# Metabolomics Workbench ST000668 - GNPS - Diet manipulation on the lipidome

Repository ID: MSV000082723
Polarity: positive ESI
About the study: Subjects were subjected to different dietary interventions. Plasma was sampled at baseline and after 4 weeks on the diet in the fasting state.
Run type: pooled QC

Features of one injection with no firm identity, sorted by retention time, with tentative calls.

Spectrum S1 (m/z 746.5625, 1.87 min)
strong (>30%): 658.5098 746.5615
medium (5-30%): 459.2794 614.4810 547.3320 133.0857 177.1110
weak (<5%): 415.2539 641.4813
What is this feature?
Ion formula probably C37H80NO13+. The call may need more than this one scan.

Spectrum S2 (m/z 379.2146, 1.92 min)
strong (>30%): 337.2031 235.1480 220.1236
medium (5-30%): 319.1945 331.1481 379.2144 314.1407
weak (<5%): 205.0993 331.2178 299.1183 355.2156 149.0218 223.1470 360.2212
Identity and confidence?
Neutral losses: C2H2O to 337.2031, C2H4O2 to 319.1945.

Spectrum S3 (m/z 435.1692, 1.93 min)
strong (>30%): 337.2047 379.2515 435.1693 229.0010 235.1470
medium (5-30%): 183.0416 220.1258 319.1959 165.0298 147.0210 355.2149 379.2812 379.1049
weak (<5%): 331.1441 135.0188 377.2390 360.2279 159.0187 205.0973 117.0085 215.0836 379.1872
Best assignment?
Ion formula C19H33O7P2+; adduct and structure open. A better scan would help confirm this.

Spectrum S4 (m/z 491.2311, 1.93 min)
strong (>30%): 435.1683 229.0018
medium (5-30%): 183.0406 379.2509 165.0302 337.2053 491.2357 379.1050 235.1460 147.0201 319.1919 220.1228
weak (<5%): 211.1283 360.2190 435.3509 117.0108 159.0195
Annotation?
Ion formula probably C23H41O7P2+. Estimated probability 0.59.
Fragment ions: 147.0201 C5H8O3P+ | 165.0302 C5H10O4P+ | 229.0018 C5H11O6P2+ | 235.1460 C11H24O3P+ | 319.1919 C19H27O4+ (C4H14O3P2 lost) | 337.2053 C16H35O3P2+ (C7H6O4 lost) | 379.1050 C15H25O7P2+ (C8H16 lost) | 435.1683 C19H33O7P2+ (C4H8 lost) | 491.2357 precursor

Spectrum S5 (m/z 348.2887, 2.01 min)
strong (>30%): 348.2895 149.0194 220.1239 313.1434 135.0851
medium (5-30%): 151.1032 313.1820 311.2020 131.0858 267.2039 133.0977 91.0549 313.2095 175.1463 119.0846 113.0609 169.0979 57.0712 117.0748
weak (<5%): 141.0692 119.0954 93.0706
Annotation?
Ion formula probably C22H38NO2+. Much of the strong signal is not assigned to this ion.

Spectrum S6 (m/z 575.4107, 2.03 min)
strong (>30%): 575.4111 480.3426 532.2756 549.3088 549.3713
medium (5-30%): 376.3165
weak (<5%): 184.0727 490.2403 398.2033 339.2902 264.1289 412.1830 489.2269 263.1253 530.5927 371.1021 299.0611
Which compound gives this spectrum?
Ion formula probably C29H60NaO9+. Another ion of the same compound would help confirm this.

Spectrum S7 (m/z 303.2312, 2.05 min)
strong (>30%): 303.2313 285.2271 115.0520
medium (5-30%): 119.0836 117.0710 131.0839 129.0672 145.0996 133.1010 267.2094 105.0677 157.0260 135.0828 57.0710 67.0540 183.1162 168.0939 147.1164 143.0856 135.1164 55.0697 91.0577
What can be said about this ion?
Ion formula C20H31O2+; adduct and structure open. Much of the strong signal is not assigned to this ion.

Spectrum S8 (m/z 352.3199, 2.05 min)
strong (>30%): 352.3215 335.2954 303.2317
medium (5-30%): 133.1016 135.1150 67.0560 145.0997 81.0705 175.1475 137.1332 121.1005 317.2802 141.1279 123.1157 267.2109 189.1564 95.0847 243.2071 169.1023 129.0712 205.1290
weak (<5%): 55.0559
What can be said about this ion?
Ion formula probably C22H42NO2+.

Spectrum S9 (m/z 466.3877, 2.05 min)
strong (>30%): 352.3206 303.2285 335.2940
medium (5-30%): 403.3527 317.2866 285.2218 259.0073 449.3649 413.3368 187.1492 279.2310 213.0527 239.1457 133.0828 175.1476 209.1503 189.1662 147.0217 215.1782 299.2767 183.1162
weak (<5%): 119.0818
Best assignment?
Ion formula probably C28H52NO4+. Class: Steroids and steroid derivatives. Estimated probability 0.79.
Structure candidates for C28H48O4 [M+NH4]+, most likely first: 9% CCC1(O)C(O)CC(=CC=C2CCCC3(C)C2CCC3C(C)CCCC(C)(C)O)CC1O | 4% C=C(CCC(C)C1CCC2C3CC(O)C4(O)CC(O)CC(O)C4(C)C3CCC12C)C(C)C | 87% not listed
Fragment ions: 175.1476 C13H19+ | 183.1162 C14H15+ | 187.1492 C14H19+ | 215.1782 C16H23+ | 279.2310 C18H31O2+ (C10H21NO2 lost) | 335.2940 C22H39O2+ (C6H13NO2 lost) | 352.3206 C22H42NO2+ (C6H10O2 lost) | 449.3649 C28H49O4+ (NH3 lost)

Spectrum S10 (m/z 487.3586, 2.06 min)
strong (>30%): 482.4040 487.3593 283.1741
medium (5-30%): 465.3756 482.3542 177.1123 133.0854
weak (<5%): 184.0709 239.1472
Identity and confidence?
Ion formula probably C25H52NaO7+.

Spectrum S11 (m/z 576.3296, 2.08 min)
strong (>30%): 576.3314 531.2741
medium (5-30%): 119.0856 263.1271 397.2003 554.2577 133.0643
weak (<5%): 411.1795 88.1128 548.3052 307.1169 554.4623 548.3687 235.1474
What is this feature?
Ranked ion formulas (unconfirmed): C28H51NO9P+, score 0.32; C35H46NO6+, score 0.12. Neutral losses: C2H7N to 531.2741. By mass alone: 119.0856 C9H11+, 88.1128 C5H14N+.

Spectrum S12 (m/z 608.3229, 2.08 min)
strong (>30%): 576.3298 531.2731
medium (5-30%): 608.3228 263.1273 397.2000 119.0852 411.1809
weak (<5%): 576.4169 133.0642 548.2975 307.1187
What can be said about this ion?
Ranked ion formulas (unconfirmed): C35H46NO8+, score 0.10. By mass alone: 119.0852 C9H11+.

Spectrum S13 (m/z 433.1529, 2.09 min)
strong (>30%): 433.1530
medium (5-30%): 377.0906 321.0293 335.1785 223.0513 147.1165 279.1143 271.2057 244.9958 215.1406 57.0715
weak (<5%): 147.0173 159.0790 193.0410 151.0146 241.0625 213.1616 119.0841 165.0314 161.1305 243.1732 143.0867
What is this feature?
Ranked ion formulas (unconfirmed): C24H27NaO4P+, score 0.10. Neutral losses: C4H8 to 377.0906. By mass alone: 147.1165 C11H15+.

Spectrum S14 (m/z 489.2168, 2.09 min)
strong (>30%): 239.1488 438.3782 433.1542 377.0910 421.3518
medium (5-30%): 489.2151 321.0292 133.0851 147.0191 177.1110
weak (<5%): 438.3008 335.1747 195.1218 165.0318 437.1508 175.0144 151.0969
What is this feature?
Ion formula probably C23H39O7P2+. Another ion of the same compound would help confirm this.

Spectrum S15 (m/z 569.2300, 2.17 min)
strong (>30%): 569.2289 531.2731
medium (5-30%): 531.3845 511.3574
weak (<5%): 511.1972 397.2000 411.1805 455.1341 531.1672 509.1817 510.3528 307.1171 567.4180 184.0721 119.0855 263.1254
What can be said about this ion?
Ion formula probably C33H38KO6+. Another ion of the same compound would help confirm this.
